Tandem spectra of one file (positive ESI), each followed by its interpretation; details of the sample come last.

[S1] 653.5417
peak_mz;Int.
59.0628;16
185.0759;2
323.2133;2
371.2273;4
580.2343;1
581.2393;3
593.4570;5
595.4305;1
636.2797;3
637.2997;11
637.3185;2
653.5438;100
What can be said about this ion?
Best ion formula, uncertain: C38H73N2O6+. Another ion of the same compound would help confirm this. Observed at 151 s.

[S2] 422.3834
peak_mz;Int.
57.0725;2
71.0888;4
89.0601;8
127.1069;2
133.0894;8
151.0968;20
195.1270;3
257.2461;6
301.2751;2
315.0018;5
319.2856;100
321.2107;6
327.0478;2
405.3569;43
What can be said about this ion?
Mass differences fit NH3 to 405.3569. Low-mass fragments fit 89.0601 C4H9O2+. Observed at 170 s.

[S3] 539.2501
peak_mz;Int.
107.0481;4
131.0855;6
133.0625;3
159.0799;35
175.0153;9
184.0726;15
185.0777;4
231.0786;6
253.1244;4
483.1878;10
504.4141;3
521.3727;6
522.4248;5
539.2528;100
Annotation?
Mass differences fit C4H8 to 483.1878. Low-mass fragments fit 131.0855 C10H11+. Observed at 174 s.

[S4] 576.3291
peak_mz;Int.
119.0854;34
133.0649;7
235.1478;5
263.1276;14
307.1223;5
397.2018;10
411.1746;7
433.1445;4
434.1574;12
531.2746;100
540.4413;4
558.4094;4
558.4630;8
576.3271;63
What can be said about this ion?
Mass differences fit C2H7N to 531.2746. Low-mass fragments fit 119.0854 C9H11+. Tentative formulas, best first: C28H51NO9P+ 0.29. Observed at 178 s.

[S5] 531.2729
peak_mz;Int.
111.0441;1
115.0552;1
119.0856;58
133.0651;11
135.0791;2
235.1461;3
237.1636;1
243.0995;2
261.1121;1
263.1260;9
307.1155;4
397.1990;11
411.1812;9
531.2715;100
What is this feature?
Low-mass fragments fit 119.0856 C9H11+. Tentative formulas, best first: C33H39O6+ 0.29. Observed at 183 s.

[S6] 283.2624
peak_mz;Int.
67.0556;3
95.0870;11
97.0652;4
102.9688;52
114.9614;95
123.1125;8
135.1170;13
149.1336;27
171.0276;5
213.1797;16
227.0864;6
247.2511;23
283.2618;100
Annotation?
Best ion formula, uncertain: C18H35O2+. This spectrum alone may not be enough to confirm it. Observed at 185 s.

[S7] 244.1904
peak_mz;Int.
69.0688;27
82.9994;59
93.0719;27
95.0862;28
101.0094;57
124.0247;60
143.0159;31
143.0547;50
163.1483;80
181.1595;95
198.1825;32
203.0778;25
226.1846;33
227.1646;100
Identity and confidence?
Mass differences fit NH3 to 227.1646. Tentative formulas, best first: C13H26NO3+ 0.83. Top candidate: [M+H]+ of C13H25NO3. Assuming C13H26NO3+: fragments: 227.1646 C13H23O3+, 181.1595 C12H21O+, 163.1483 C12H19+, 95.0862 C7H11+, 69.0688 C5H9+. Observed at 197 s.

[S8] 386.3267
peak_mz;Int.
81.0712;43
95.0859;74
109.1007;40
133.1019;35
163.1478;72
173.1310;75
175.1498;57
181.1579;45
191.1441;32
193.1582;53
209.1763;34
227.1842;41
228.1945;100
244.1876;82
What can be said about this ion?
Low-mass fragments fit 163.1478 C12H19+, 133.1019 C10H13+, 109.1007 C8H13+, 95.0859 C7H11+. Observed at 198 s.

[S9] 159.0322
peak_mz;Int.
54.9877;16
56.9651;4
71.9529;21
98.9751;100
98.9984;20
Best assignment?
Reads as inorganic or metal-containing ion. Observed at 203 s.

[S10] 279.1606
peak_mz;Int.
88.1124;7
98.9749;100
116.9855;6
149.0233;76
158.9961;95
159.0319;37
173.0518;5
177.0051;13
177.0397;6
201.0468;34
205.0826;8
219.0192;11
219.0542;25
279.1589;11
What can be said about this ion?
Probably not a sample metabolite as such: calcium adduct ion, CaC13H28O2Na+. Observed at 203 s.

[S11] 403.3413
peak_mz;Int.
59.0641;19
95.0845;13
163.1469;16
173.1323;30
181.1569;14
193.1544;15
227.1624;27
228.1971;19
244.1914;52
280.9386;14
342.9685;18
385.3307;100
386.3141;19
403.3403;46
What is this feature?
Mass differences fit NH3 to 386.3141, H2O to 385.3307. Tentative formulas, best first: C24H43N4O+ 0.53. Top candidate: [M+H]+ of C24H42N4O. Assuming C24H43N4O+: peaks explained: 386.3141 C24H40N3O+, 385.3307 C24H41N4+, 173.1323 C13H17+, 163.1469 C12H19+, 95.0845 C7H11+. Observed at 206 s.

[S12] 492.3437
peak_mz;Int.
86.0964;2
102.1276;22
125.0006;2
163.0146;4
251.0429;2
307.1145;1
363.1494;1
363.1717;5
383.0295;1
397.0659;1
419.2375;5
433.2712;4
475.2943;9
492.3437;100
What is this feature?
Mass differences fit C3H9N to 433.2712. Low-mass fragments fit 102.1276 C6H16N+, 86.0964 C5H12N+. Observed at 206 s.

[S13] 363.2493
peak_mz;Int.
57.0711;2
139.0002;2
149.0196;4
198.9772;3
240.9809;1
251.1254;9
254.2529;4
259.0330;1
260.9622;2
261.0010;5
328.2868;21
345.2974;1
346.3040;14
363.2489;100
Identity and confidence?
The ion is C20H36NaO4+. Observed at 207 s.

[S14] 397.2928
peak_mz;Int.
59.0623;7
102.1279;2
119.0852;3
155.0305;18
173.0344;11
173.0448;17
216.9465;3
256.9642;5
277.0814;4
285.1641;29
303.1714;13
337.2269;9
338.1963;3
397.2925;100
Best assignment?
Low-mass fragments fit 119.0852 C9H11+, 102.1279 C6H16N+. Observed at 208 s.

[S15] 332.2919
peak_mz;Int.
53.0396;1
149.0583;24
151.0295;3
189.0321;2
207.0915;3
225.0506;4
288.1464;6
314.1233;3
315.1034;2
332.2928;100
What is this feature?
Best ion formula, uncertain: C20H39NNaO+. Another ion of the same compound would help confirm this. Observed at 216 s.

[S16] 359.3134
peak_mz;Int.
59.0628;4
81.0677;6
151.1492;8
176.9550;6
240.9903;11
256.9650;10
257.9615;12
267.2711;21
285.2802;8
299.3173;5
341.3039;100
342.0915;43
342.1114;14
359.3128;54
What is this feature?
Tentatively the lipid MG 18:0 (C21H42O4, [M+H]+). Observed at 221 s.

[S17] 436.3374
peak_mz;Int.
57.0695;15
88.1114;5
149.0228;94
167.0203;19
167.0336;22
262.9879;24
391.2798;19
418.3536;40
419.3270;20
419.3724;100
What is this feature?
Mass differences fit C2H7N to 391.2798. Low-mass fragments fit 57.0695 C4H9+. Observed at 222 s.

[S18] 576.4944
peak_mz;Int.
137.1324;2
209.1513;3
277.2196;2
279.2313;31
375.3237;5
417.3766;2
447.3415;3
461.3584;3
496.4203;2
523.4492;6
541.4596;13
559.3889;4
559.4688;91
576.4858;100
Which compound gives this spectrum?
Mass differences fit NH3 to 559.4688, H2O + NH3 to 541.4596. Observed at 227 s.

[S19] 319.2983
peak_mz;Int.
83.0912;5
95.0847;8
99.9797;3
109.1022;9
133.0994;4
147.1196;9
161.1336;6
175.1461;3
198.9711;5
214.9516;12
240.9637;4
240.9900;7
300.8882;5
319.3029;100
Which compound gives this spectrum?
Low-mass fragments fit 109.1022 C8H13+. Observed at 231 s.

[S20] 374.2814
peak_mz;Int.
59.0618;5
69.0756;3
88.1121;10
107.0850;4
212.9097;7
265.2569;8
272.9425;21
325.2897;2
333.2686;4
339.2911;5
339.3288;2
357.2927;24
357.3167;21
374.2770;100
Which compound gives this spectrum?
Low-mass fragments fit 107.0850 C8H11+, 88.1121 C5H14N+. Observed at 232 s.

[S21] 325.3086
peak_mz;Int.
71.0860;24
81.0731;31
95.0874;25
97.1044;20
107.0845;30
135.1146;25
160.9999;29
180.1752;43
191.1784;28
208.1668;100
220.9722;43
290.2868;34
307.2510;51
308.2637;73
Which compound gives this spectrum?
Low-mass fragments fit 71.0860 C5H11+. Observed at 242 s.

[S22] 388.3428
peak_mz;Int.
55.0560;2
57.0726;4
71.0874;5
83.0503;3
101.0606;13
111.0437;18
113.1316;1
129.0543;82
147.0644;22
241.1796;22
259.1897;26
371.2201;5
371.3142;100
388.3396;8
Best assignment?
[M+NH4]+ of C22H42O4, probably Di(2-ethylhexyl) adipate, CCCCC(CC)COC(=O)CCCCC(=O)OCC(CC)CCCC. Observed at 253 s.
Peaks: 101.0606 C5H9O2+ | 111.0437 C6H7O2+ | 129.0543 C6H9O3+ | 147.0644 C6H11O4+ | 259.1897 C14H27O4+ | 371.3142 C22H43O4+ loss of NH3 | 388.3396 precursor
Ranked candidates for C22H42O4 [M+NH4]+: Di(2-ethylhexyl) adipate, CCCCC(CC)COC(=O)CCCCC(=O)OCC(CC)CCCC (0.85) | Dioctyl adipate, CCCCCCCCOC(=O)CCCCC(=O)OCCCCCCCC (0.07) | not listed (0.08)

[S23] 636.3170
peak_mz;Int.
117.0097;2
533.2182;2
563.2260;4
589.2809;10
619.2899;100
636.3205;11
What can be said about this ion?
Mass differences fit NH3 to 619.2899. Tentative formulas, best first: C36H46NO9+ 0.40. Observed at 256 s.

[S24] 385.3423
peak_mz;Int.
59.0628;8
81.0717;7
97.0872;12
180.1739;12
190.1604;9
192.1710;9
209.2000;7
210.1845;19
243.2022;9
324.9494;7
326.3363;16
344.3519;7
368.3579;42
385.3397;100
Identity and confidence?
Unassigned. Observed at 261 s.

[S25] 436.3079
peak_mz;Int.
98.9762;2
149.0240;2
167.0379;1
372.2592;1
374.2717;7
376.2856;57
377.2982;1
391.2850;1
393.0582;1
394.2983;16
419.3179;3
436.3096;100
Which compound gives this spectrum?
Mass differences fit C2H2O to 394.2983, C2H4O2 to 376.2856. Tentative formulas, best first: C22H46NO5S+ 0.52. Assuming C22H46NO5S+: fragments: 394.2983 C20H44NO4S+, 376.2856 C20H42NO3S+, 374.2717 C20H40NO3S+. Observed at 271 s.

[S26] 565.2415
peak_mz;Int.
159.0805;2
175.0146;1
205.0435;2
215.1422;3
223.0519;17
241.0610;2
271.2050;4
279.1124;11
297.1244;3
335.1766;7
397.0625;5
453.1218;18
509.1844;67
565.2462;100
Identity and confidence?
Best ion formula, uncertain: C29H43O7P2+. Observed at 283 s.
Peaks: 215.1422 C15H19O+ | 223.0519 C11H12O3P+ | 271.2050 C19H27O+ | 297.1244 C15H22O4P+ | 453.1218 C21H27O7P2+ | 509.1844 C25H35O7P2+ loss of C4H8 | 565.2462 precursor

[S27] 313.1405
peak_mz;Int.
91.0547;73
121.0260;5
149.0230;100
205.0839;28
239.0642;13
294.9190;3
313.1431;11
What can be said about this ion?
[M+H]+ of C19H20O4; probably Benzyl butyl phthalate, CCCCOC(=O)c1ccccc1C(=O)OCc1ccccc1 or a near isomer. Likely class: Benzene and substituted derivatives. Observed at 306 s.
Peaks: 91.0547 C7H7+ | 149.0230 C8H5O3+ | 313.1431 precursor
Ranked candidates for C19H20O4 [M+H]+: Benzyl butyl phthalate, CCCCOC(=O)c1ccccc1C(=O)OCc1ccccc1 (0.45) | not listed (0.55)

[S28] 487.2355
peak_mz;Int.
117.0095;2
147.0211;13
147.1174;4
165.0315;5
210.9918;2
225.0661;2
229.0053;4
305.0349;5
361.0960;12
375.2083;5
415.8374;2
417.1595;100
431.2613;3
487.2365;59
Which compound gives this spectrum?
Ion C24H41O6P2+, likely [M+H]+ of C24H40O6P2; structure open. Observed at 310 s.
Peaks: 147.0211 C5H8O3P+ | 147.1174 C11H15+ | 305.0349 C11H15O6P2+ | 361.0960 C15H23O6P2+ | 375.2083 C22H32O3P+ | 417.1595 C19H31O6P2+ loss of C5H10 | 487.2365 precursor
Ranked candidates for C24H40O6P2 [M+H]+: CC(C)(C)COP1OCC2(CO1)COP(Oc1ccc(C(C)(C)C)cc1C(C)(C)C)OC2 (in silico) (0.20) | not listed (0.80)

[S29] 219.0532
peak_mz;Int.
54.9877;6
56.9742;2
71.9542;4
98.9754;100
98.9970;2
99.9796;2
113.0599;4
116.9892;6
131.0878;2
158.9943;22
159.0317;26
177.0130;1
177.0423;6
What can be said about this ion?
Reads as metal adduct ion. Observed at 316 s.

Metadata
This injection: method: positive mode; run type: pooled QC
Project: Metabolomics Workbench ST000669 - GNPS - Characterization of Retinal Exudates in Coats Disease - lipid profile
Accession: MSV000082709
